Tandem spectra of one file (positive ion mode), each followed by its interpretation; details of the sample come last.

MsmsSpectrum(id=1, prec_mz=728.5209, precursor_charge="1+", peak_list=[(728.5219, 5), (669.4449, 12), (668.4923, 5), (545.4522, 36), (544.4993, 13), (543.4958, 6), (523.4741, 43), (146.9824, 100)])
C38H76NNaO8P+; most likely C38H76NO8P as [M+Na]+. No structure assigned. Likely class: Glycerophospholipids. Confidence 0.90. Retention time: 1108 s.
Annotated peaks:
- 728.5219 C38H76NNaO8P+ (precursor)
- 523.4741 C33H63O4+
- 146.9824 C2H5NaO4P+

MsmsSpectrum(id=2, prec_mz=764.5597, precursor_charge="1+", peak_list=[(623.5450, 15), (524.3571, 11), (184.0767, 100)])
Tentative composition C44H79NO7P+. Likely class: Glycerophospholipids. Confidence 0.82. Retention time: 1112 s.
Annotated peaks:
- 184.0767 C12H10NO+

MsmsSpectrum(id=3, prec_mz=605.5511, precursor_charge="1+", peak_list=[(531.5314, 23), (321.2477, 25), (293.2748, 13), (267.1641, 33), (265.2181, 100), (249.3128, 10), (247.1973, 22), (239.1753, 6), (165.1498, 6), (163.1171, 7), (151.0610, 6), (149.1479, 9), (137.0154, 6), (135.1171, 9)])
Tentative composition C39H73O4+. Retention time: 1127 s.

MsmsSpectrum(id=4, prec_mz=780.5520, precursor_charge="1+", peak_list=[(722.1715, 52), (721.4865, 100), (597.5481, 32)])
Tentative composition C42H80NNaO8P+. Much of the strong signal is not assigned to this ion. Retention time: 1128 s.

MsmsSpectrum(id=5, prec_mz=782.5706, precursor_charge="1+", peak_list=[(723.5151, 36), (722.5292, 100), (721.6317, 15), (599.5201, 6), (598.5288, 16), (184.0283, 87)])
Tentative composition C44H81NO8P+. Retention time: 1129 s.

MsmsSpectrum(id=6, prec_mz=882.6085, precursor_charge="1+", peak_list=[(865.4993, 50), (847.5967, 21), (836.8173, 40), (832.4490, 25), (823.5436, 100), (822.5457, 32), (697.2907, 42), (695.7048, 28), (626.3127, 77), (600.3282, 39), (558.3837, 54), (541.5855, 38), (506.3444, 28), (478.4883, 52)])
Tentative composition C45H89NO13P+. Another ion of the same compound would help confirm this. Much of the strong signal is not assigned to this ion. Retention time: 1142 s.

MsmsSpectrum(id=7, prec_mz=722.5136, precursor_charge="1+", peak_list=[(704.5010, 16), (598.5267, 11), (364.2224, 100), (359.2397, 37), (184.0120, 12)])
Tentative composition C41H73NO7P+. This scan alone may not settle the call. Retention time: 1148 s.

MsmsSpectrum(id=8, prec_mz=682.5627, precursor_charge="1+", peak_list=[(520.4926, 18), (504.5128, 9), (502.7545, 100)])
Reads as inorganic or metal-containing ion. Confidence 0.80. Retention time: 1152 s.

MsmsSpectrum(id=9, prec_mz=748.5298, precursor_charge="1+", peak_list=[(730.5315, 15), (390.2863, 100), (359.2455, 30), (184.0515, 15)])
Tentative composition C43H75NO7P+. This scan alone may not settle the call. Retention time: 1153 s.

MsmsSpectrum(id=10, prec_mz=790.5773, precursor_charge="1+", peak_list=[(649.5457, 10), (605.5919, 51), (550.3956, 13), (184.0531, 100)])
Tentative composition C46H81NO7P+. Likely class: Glycerophospholipids. This scan alone may not settle the call. Confidence 0.83. Retention time: 1159 s.
Annotated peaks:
- 605.5919 C43H75N+•

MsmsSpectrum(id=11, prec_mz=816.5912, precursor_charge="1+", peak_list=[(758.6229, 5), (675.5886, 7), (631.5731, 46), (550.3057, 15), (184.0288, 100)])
Tentative composition C48H83NO7P+. This scan alone may not settle the call. Confidence 0.73. Retention time: 1166 s.
Annotated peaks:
- 550.3057 C30H47O7P+•
- 184.0288 C8H9O3P+•

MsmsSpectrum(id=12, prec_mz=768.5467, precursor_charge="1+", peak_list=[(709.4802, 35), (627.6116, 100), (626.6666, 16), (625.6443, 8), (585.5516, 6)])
Composition C43H77NO8P+; not identified further. What was isolated is the M+2 isotope of that ion. Retention time: 1168 s.

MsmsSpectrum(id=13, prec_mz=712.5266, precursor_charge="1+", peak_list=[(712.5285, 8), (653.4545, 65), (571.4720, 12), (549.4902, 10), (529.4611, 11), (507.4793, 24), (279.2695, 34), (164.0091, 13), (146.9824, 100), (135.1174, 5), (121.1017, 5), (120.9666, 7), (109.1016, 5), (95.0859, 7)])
Likely the lipid PC O-30:1 (C38H76NO7P, [M+Na]+). Confidence 0.87. Retention time: 1170 s.
Annotated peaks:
- 712.5285 C38H76NNaO7P+ (precursor)
- 653.4545 C35H67NaO7P+ (C3H9N lost)
- 549.4902 C35H65O4+
- 507.4793 C33H63O3+
- 279.2695 C19H35O+
- 164.0091 C2H8NNaO4P+
- 146.9824 C2H5NaO4P+
- 135.1174 C10H15+
- 121.1017 C9H13+
- 109.1016 C8H13+
- 95.0859 C7H11+

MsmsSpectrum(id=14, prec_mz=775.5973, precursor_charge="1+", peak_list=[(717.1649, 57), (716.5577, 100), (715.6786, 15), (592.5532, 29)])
Tentative composition C42H84N2O8P+. This scan alone may not settle the call. Retention time: 1175 s.

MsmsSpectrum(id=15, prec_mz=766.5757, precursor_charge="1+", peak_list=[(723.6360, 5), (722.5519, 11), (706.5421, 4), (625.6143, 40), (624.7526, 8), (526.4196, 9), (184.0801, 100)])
Tentative composition C44H81NO7P+. Retention time: 1187 s.

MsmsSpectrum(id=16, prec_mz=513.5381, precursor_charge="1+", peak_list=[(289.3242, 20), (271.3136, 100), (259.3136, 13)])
Reads as inorganic or metal-containing ion. This scan alone may not settle the call. Confidence 0.78. Retention time: 1190 s.

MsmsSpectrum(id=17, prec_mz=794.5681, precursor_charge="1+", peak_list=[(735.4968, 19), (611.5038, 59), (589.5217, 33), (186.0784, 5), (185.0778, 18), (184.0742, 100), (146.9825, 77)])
Tentative composition C43H82NNaO8P+. Likely class: Glycerophospholipids. Confidence 0.67. Retention time: 1194 s.
Annotated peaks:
- 735.4968 C40H73NaO8P+ (C3H9N lost)
- 589.5217 C38H69O4+
- 146.9825 C2H5NaO4P+

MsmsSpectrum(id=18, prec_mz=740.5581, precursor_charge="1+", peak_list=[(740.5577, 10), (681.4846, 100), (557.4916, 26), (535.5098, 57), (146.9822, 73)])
Tentatively the lipid PC O-32:1 (C40H80NO7P, [M+Na]+). Confidence 0.55. Retention time: 1198 s.
Annotated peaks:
- 740.5577 C40H80NNaO7P+ (precursor)
- 681.4846 C37H71NaO7P+ (C3H9N lost)
- 557.4916 C35H66NaO3+
- 535.5098 C35H67O3+
- 146.9822 C2H5NaO4P+

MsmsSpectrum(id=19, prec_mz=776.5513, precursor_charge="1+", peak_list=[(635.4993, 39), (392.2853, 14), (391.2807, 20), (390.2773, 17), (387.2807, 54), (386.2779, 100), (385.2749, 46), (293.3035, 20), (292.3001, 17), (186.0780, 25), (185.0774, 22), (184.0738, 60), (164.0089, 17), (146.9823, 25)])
No confident match or formula. Retention time: 1199 s.

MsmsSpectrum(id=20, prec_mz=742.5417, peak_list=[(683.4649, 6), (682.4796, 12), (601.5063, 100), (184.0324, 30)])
Tentative composition C41H77NO8P+. This scan alone may not settle the call. Retention time: 1205 s.

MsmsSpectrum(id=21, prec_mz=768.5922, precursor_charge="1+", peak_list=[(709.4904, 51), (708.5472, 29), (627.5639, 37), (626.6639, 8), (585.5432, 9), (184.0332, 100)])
Tentative composition C44H83NO7P+. This scan alone may not settle the call. Much of the strong signal is not assigned to this ion. Retention time: 1206 s.

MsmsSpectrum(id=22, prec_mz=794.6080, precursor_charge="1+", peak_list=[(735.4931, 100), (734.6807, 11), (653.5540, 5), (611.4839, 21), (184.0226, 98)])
Tentative composition C46H85NO7P+. This scan alone may not settle the call. Retention time: 1212 s.

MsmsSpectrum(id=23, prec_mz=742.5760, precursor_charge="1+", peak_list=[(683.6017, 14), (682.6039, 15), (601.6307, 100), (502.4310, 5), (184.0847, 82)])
Tentative composition C42H81NO7P+. This scan alone may not settle the call. Retention time: 1213 s.

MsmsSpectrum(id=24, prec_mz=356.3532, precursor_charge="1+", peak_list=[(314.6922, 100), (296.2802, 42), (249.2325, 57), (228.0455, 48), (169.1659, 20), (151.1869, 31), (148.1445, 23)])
Composition C22H46NO2+; not identified further. Much of the strong signal is not assigned to this ion. Retention time: 1214 s.

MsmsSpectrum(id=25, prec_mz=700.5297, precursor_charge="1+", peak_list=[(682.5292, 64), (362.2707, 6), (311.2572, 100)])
Composition C39H75NO7P+; not identified further. This scan alone may not settle the call. Retention time: 1216 s.

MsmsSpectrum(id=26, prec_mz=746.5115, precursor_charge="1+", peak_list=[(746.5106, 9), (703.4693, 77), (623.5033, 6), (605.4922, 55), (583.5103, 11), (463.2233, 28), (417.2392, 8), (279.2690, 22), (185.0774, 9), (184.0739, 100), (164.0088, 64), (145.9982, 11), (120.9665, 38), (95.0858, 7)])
Tentative composition C41H74NNaO7P+. Likely class: Glycerophospholipids. This scan alone may not settle the call. Confidence 0.71. Retention time: 1218 s.
Annotated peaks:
- 746.5106 C41H74NNaO7P+ (precursor)
- 703.4693 C39H69NaO7P+ (C2H5N lost)
- 583.5103 C39H67O3+
- 463.2233 C23H37NaO6P+
- 417.2392 C19H39NaO6P+
- 279.2690 C19H35O+
- 164.0088 C2H8NNaO4P+
- 145.9982 C2H6NNaO3P+
- 95.0858 C7H11+

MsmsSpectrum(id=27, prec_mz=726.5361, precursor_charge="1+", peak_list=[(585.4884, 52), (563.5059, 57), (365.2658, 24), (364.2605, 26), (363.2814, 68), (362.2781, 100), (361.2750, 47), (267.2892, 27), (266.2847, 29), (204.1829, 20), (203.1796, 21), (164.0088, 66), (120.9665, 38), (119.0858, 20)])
Tentative composition C41H75NO7P+. Likely class: Glycerophospholipids. What was isolated is the M+2 isotope of that ion. Confidence 0.88. Retention time: 1218 s.

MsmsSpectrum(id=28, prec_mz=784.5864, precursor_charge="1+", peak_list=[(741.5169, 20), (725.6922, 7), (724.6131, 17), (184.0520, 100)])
C44H83NO8P+; most likely C44H82NO8P as [M+H]+. No structure assigned. Likely class: Glycerophospholipids. Confidence 0.73. Retention time: 1223 s.

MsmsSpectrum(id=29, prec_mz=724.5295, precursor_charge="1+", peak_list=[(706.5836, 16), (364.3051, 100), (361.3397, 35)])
Composition C41H75NO7P+; not identified further. This scan alone may not settle the call. Retention time: 1224 s.

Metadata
Organism or sample type: Homo sapiens
Mass spectrometer: LTQ Orbitrap Velos
Study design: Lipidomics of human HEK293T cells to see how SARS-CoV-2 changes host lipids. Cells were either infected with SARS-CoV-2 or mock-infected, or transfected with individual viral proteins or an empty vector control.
Treatment: viral protein orf9c plasmid
Strain: HEK293T
Time: 48 h
Material: cells
Data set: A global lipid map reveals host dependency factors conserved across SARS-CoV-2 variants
